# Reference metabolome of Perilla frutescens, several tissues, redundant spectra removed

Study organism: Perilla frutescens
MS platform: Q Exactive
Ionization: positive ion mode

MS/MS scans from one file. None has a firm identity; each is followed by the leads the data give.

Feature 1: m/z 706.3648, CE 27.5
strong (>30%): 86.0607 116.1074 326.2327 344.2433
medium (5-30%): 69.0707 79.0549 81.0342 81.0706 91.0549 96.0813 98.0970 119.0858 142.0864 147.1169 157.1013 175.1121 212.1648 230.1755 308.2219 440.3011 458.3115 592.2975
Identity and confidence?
Formula candidates: C33H56NO15+ (score 0.77, explains 90%). If C33H56NO15+: fragments: 592.2975 C27H46NO13+, 458.3115 C24H44NO7+, 440.3011 C24H42NO6+, 344.2433 C18H34NO5+, 326.2327 C18H32NO4+, 308.2219 C18H30NO3+, 230.1755 C12H24NO3+, 212.1648 C12H22NO2+, 175.1121 C12H15O+, 157.1013 C12H13+, 147.1169 C11H15+, 119.0858 C9H11+, 91.0549 C7H7+, 81.0706 C6H9+, 81.0342 C5H5O+, 79.0549 C6H7+, 69.0707 C5H9+.

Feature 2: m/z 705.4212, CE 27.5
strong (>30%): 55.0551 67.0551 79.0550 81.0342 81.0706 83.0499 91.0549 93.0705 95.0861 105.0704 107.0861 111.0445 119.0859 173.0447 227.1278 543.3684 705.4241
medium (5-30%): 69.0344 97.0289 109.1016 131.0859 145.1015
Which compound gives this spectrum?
Mass differences fit C6H10O5 to 543.3684. Low-mass fragments fit 173.0447 C7H9O5+, 145.1015 C11H13+, 131.0859 C10H11+, 119.0859 C9H11+, 111.0445 C6H7O2+, 109.1016 C8H13+, 107.0861 C8H11+, 105.0704 C8H9+, 97.0289 C5H5O2+, 95.0861 C7H11+, 93.0705 C7H9+, 91.0549 C7H7+, 83.0499 C5H7O+. Often a marker: 91.0549 (benzyl or tropylium); isomers are possible.

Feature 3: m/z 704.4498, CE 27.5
strong (>30%): 86.0971 [C5H12N+] 184.0736 [C5H15NO4P+]
medium (5-30%): 60.0817 [C3H10N+] 125.0002 [C2H6O4P+]
weak (<5%): 71.0738 98.9847 104.1076 704.4499 [precursor]
Identity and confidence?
A weak lead: PC 28:3;O2, C36H66NO10P, [M+H]+. Estimated probability 0.66.

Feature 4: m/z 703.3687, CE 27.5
strong (>30%): 85.0291 [C4H5O2+] 127.0393 [C6H7O3+] 437.3054 [C29H41O3+] 703.3690 [precursor]
medium (5-30%): 69.0343 [C4H5O+] 81.0342 [C5H5O+] 87.0083 [C3H3O3+] 95.0861 [C7H11+] 97.0290 [C5H5O2+] 99.0447 [C5H7O2+] 105.0187 [C3H5O4+] 105.0704 [C8H9+] 107.0859 [C8H11+] 109.0289 [C6H5O2+] 119.0859 [C9H11+] 145.0499 [C6H9O4+] 145.1013 [C11H13+] 159.0292 [C6H7O5+] 201.1276 [C14H17O+] 215.1437 [C15H19O+] 419.2941 455.3157 [C29H43O4+]
Identity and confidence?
Best ion formula, uncertain: C38H55O12+. Estimated probability 0.61.

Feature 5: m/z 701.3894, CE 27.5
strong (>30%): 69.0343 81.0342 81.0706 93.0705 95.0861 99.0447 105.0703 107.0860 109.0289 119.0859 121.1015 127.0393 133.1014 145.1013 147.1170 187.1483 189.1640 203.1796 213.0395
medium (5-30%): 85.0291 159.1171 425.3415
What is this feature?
Formula candidates: C39H57O11+ (score 0.68, explains 90%). If right, neutral C39H56O11, [M+H]+. If C39H57O11+: assigned ions: 425.3415 C29H45O2+, 213.0395 C9H9O6+, 203.1796 C15H23+, 189.1640 C14H21+, 187.1483 C14H19+, 159.1171 C12H15+, 147.1170 C11H15+, 145.1013 C11H13+, 133.1014 C10H13+, 127.0393 C6H7O3+, 121.1015 C9H13+, 119.0859 C9H11+, 109.0289 C6H5O2+, 107.0860 C8H11+, 105.0703 C8H9+, 99.0447 C5H7O2+, 95.0861 C7H11+, 93.0705 C7H9+, 85.0291 C4H5O2+, 81.0706 C6H9+, 81.0342 C5H5O+, 69.0343 C4H5O+.

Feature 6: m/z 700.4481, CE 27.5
strong (>30%): 57.0708 [C4H9+] 71.0864 [C5H11+] 341.3052 [C21H41O3+]
medium (5-30%): 55.0552 [C4H7+] 61.0293 [C2H5O2+] 67.0551 [C5H7+] 69.0707 [C5H9+] 81.0706 [C6H9+] 83.0862 [C6H11+] 85.0291 [C4H5O2+] 85.1018 [C6H13+] 91.0396 [C3H7O3+] 95.0861 [C7H11+] 97.0291 [C5H5O2+] 97.1018 [C7H13+] 109.1016 [C8H13+] 123.1171 [C9H15+] 145.0496 [C6H9O4+] 163.0602 [C6H11O5+] 267.2684 [C18H35O+] 359.3158 [C21H43O4+]
weak (<5%): 111.1173 [C8H15+]
Best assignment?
Best ion formula, uncertain: C33H66NO14+.

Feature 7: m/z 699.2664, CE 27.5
strong (>30%): 120.0811 [C8H10N+] 148.0758 [C9H10NO+] 263.1182 [C17H15N2O+] 279.1130 [C17H15N2O2+] 285.1234 [C16H17N2O3+] 297.1236 [C17H17N2O3+] 323.1031 [C18H15N2O4+] 337.1184 [C19H17N2O4+] 535.1953 [C28H29N3O8+•] 576.1980 [C30H30N3O9+]
medium (5-30%): 122.0604 [C7H8NO+] 136.0759 [C8H10NO+] 146.0602 [C9H8NO+] 237.1024 [C15H13N2O+] 251.1182 [C16H15N2O+] 267.1130 [C16H15N2O2+] 291.1129 [C18H15N2O2+] 309.1236 [C18H17N2O3+] 321.1233 [C19H17N2O3+] 448.1872 [C25H26N3O5+] 460.1864 [C23H28N2O8+•] 536.2028 [C28H30N3O8+]
Which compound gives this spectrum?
Best ion formula, uncertain: C37H39N4O10+. Estimated probability 0.82.

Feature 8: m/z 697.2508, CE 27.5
strong (>30%): 120.0811 [C8H10N+] 148.0758 [C9H10NO+] 190.0501 [C10H8NO3+] 225.1025 [C14H13N2O+] 227.1179 [C14H15N2O+] 269.1286 [C16H17N2O2+] 279.1129 [C17H15N2O2+] 365.1133 [C20H17N2O5+] 398.1502 [C24H20N3O3+] 399.1582 [C24H21N3O3+•] 411.1188 [C21H19N2O7+] 416.1607 [C24H22N3O4+] 446.1715 [C25H24N3O5+] 458.1715 [C26H24N3O5+] 593.2397 611.2506 [C34H35N4O7+ loss of C3H2O3] 697.2497 [precursor]
medium (5-30%): 146.0602 [C9H8NO+] 253.0973 [C15H13N2O2+] 271.1075 [C15H15N2O3+] 440.1602 [C26H22N3O4+] 565.2457
Which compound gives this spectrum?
Likely formula C37H36N4O10 ([M+H]+, ion C37H37N4O10+). Estimated probability 0.85.

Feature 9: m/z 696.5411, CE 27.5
strong (>30%): 262.2531 [C18H32N+]
medium (5-30%): 55.0551 [C4H7+] 67.0551 [C5H7+] 69.0707 [C5H9+] 79.0549 [C6H7+] 81.0706 [C6H9+] 82.0658 [C5H8N+] 91.0549 [C7H7+] 93.0705 [C7H9+] 94.0657 [C6H8N+] 95.0735 95.0861 [C7H11+] 96.0814 [C6H10N+] 105.0704 [C8H9+] 119.0858 [C9H11+] 250.2532 [C17H32N+] 280.2637 [C18H34NO+] 516.4779 [C34H62NO2+] 518.4940 [C34H64NO2+] 534.4883 [C34H64NO3+]
weak (<5%): 107.0860 [C8H11+] 272.2584 [C16H34NO2+]
Identity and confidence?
A weak lead: HexCer 34:3;O2, C40H73NO8, [M+H]+. Estimated probability 0.56.

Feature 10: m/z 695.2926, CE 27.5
strong (>30%): 313.1184 [C17H17N2O4+] 373.1397 [C19H21N2O6+]
medium (5-30%): 211.0867 [C13H11N2O+] 225.1024 [C14H13N2O+] 239.1181 [C15H15N2O+] 253.0974 [C15H13N2O2+] 267.1130 [C16H15N2O2+] 295.1078 [C17H15N2O3+] 341.1135 [C18H17N2O5+]
weak (<5%): 108.0448 [C6H6NO+] 146.0601 168.0657 [C8H10NO3+] 199.0864 206.0817 212.0940 213.1028 241.0973 271.0602 323.1032 342.1207 359.1246 374.1432
What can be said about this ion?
Likely formula C35H42N4O11 ([M+H]+, ion C35H43N4O11+). Class: Tetrapyrroles and derivatives. Estimated probability 0.81.

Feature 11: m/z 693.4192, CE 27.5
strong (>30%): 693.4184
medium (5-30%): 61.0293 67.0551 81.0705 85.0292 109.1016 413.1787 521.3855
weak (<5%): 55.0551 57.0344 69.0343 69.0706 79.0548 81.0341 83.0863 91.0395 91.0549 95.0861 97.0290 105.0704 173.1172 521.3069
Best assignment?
Low-mass fragments fit 173.1172 C9H17O3+, 109.1016 C8H13+, 105.0704 C8H9+, 97.0290 C5H5O2+, 95.0861 C7H11+, 91.0549 C7H7+, 91.0395 C3H7O3+, 81.0705 C6H9+, 81.0341 C5H5O+, 79.0548 C6H7+. Often a marker: 91.0549 (benzyl or tropylium); isomers are possible.

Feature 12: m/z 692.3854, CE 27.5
strong (>30%): 67.0551 [C5H7+] 79.0550 [C6H7+] 81.0342 [C5H5O+] 81.0706 [C6H9+] 83.0862 [C6H11+] 85.0291 [C4H5O2+] 91.0549 [C7H7+] 95.0498 [C6H7O+] 105.0703 [C8H9+] 193.1226 [C12H17O2+] 211.1330 [C12H19O3+] 267.1594 [C15H23O4+] 285.1698 [C15H25O5+] 495.2957 [C27H43O8+]
medium (5-30%): 55.0551 [C4H7+] 83.0498 [C5H7O+] 93.0705 [C7H9+] 119.0860 [C9H11+] 147.1169 [C11H15+] 157.1014 [C12H13+] 175.1120 [C12H15O+] 477.2855
Identity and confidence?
A weak lead: MGDG 24:4;O4, C33H54O14, [M+NH4]+. Estimated probability 0.56.

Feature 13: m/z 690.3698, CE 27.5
strong (>30%): 81.0342 [C5H5O+] 211.1332 [C12H19O3+] 283.1542 [C15H23O5+] 285.1698 [C15H25O5+] 493.2800 [C27H41O8+]
medium (5-30%): 55.0552 [C4H7+] 57.0344 [C3H5O+] 67.0551 [C5H7+] 79.0550 [C6H7+] 81.0706 [C6H9+] 83.0499 [C5H7O+] 83.0863 [C6H11+] 85.0291 [C4H5O2+] 91.0549 [C7H7+] 93.0705 [C7H9+] 95.0498 [C6H7O+] 105.0704 [C8H9+] 107.0860 [C8H11+] 119.0859 [C9H11+] 163.1120 [C11H15O+] 193.1226 [C12H17O2+] 475.2705
What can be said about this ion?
A weak lead: MGDG 24:5;O4, C33H52O14, [M+NH4]+. Estimated probability 0.52.

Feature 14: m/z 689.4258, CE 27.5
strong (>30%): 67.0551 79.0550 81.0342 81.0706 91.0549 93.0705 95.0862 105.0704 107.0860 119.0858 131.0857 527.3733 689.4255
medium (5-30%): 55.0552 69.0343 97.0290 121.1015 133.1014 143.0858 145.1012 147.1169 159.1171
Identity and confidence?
Mass differences fit C6H10O5 to 527.3733. Low-mass fragments fit 159.1171 C12H15+, 147.1169 C11H15+, 145.1012 C11H13+, 143.0858 C11H11+, 133.1014 C10H13+, 131.0857 C10H11+, 121.1015 C9H13+, 119.0858 C9H11+, 107.0860 C8H11+, 105.0704 C8H9+, 97.0290 C5H5O2+, 95.0862 C7H11+, 93.0705 C7H9+, 91.0549 C7H7+. Often a marker: 91.0549 (benzyl or tropylium); isomers are possible.

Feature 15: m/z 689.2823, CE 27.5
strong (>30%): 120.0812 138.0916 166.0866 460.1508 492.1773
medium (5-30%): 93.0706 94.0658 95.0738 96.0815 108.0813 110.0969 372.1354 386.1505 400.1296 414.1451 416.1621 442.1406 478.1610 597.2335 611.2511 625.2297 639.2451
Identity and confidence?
Low-mass fragments fit 138.0916 C8H12NO+, 120.0812 C8H10N+, 110.0969 C7H12N+, 108.0813 C7H10N+, 96.0815 C6H10N+, 94.0658 C6H8N+, 93.0706 C7H9+. Often a marker: 120.0812 (phenylalanine immonium); isomers are possible. Formula candidates: C36H41N4O10+ (score 0.12, explains 97%).

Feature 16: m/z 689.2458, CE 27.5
strong (>30%): 455.1721 483.1669 602.2377
medium (5-30%): 67.0551 [C5H7+] 79.0550 [C6H7+] 81.0342 [C5H5O+] 81.0706 [C6H9+] 93.0706 [C7H9+] 398.1385 400.1633 412.1541 413.1609 427.1782 [C25H23N4O3+] 428.1867 [C27H26NO4+] 527.1502 570.2081 [C28H32N3O10+] 574.2421 [C31H34N4O7+•] 601.2316 [C32H33N4O8+ loss of C3H4O3] 603.2382 629.2249 [C33H33N4O9+ loss of C2H4O2] 657.2195 [C34H33N4O10+ loss of CH4O] 689.2468 [precursor]
What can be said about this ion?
Best ion formula, uncertain: C35H37N4O11+. Estimated probability 0.81.

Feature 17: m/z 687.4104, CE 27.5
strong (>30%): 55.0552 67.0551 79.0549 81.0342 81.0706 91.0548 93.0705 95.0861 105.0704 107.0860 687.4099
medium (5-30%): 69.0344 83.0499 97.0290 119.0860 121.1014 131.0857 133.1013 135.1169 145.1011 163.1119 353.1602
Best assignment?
Low-mass fragments fit 163.1119 C11H15O+, 145.1011 C11H13+, 135.1169 C10H15+, 133.1013 C10H13+, 131.0857 C10H11+, 121.1014 C9H13+, 119.0860 C9H11+, 107.0860 C8H11+, 105.0704 C8H9+, 97.0290 C5H5O2+, 95.0861 C7H11+, 93.0705 C7H9+, 91.0548 C7H7+. Often a marker: 91.0548 (benzyl or tropylium); isomers are possible.

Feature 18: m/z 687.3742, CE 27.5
strong (>30%): 95.0861 [C7H11+] 421.3098 687.3745 [precursor]
medium (5-30%): 67.0551 [C5H7+] 69.0343 [C4H5O+] 81.0343 [C5H5O+] 81.0706 [C6H9+] 85.0292 [C4H5O2+] 93.0705 [C7H9+] 105.0703 [C8H9+] 107.0861 [C8H11+] 109.0288 [C6H5O2+] 109.1018 [C8H13+] 119.0861 [C9H11+] 121.1016 [C9H13+] 127.0393 [C6H7O3+] 133.1017 [C10H13+] 135.1174 [C10H15+] 157.1016 [C12H13+] 183.1171 [C14H15+] 283.1724 643.3859 [C37H55O9+ loss of CO2]
Best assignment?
Ion formula C38H55O11+; adduct and structure open. Estimated probability 0.96.

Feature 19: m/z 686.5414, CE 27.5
strong (>30%): 57.0708 [C4H9+] 71.0863 [C5H11+] 89.0604 [C4H9O2+] 133.0861 [C6H13O3+]
medium (5-30%): 69.0708 [C5H9+] 73.0655 [C4H9O+] 85.1018 [C6H13+] 87.0446 [C4H7O2+] 97.1015 [C7H13+] 117.0913 [C6H13O2+] 177.1123 [C8H17O4+] 299.2939
weak (<5%): 55.0550 [C4H7+] 67.0549 81.0704 83.0861 [C6H11+] 99.1173 107.0707 161.1176 221.1385 [C10H21O5+] 343.3208 669.5106
Best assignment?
Tentatively CCCCCCCCCCCCCCCOCCOCCOCCOCCOCCOCCOCCOCCOCCOCCO or a related isomer (C35H72O11, [M+NH4]+). Estimated probability 0.52.
Ranked candidates for C35H72O11 [M+NH4]+: CCCCCCCCCCCCCCCOCCOCCOCCOCCOCCOCCOCCOCCOCCOCCO 0.40; none of these 0.60

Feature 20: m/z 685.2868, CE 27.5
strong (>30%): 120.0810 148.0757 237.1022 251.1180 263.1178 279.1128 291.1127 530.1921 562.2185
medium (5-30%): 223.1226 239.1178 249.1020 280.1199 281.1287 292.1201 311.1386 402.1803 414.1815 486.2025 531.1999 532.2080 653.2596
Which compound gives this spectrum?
Low-mass fragments fit 148.0757 C9H10NO+, 120.0810 C8H10N+. Often a marker: 120.0810 (phenylalanine immonium); isomers are possible.

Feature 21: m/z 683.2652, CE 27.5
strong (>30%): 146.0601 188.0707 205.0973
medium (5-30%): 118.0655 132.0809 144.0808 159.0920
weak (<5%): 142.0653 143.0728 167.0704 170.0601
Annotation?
Low-mass fragments fit 159.0920 C10H11N2+, 146.0601 C9H8NO+, 144.0808 C10H10N+, 132.0809 C9H10N+, 118.0655 C8H8N+. Formula candidates: C31H43N2O15+ (score 0.08, explains 88%).

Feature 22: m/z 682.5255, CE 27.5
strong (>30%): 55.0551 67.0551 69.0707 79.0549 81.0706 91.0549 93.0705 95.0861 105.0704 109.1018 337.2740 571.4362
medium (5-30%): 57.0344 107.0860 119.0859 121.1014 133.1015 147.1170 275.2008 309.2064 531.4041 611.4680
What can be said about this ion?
Low-mass fragments fit 147.1170 C11H15+, 133.1015 C10H13+, 121.1014 C9H13+, 119.0859 C9H11+, 109.1018 C8H13+, 107.0860 C8H11+, 105.0704 C8H9+, 95.0861 C7H11+, 93.0705 C7H9+, 91.0549 C7H7+. Often a marker: 91.0549 (benzyl or tropylium); isomers are possible.
